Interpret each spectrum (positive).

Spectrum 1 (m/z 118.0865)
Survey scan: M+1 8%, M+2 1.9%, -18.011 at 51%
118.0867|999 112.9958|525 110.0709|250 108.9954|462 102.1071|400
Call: Ion formula probably C5H12NO2+. Much of the strong signal is not assigned to this ion. tR 10.0 min. CE 15.

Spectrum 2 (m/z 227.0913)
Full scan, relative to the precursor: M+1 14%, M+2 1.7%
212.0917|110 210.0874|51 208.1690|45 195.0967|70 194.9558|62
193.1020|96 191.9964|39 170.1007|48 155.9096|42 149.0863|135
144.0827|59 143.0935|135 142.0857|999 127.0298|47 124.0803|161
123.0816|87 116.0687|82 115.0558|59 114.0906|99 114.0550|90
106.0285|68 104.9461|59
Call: Low-mass fragments fit 123.0816 C8H11O+. Formula: undetermined. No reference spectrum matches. tR 10.1 min. CE 15.

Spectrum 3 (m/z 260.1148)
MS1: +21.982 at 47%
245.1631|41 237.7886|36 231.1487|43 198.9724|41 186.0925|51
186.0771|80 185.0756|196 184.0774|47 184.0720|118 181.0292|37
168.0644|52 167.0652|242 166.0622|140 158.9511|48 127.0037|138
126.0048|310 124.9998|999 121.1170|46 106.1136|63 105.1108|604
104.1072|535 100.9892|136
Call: Low-mass fragments fit 127.0037 C5H3O4+, 104.1072 C5H14NO+. Possible markers: 104.1072 (choline). Formula: undetermined. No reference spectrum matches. tR 10.8 min. CE 15.

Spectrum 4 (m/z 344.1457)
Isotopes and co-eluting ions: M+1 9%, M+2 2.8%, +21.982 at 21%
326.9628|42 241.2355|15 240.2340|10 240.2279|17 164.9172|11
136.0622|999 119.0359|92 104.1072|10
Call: Formula: undetermined. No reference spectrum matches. tR 11.2 min. CE 15.

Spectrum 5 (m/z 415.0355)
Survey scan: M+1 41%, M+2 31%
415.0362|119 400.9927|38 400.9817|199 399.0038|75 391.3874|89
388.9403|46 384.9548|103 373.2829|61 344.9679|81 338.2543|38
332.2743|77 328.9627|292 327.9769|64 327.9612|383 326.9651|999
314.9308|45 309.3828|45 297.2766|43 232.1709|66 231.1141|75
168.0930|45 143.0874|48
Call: Formula: undetermined. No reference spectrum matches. tR 16.8 min. CE 15.

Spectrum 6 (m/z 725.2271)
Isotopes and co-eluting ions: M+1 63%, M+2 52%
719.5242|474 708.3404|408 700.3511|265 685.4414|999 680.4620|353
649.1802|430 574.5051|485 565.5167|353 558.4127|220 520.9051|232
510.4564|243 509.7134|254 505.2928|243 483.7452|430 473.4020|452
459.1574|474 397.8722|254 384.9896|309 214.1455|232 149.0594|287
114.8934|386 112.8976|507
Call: Ion formula probably C33H41O18+. Much of the strong signal is not assigned to this ion. tR 22.2 min. CE 15.

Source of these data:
Instrument: Waters SYNAPT G2-S
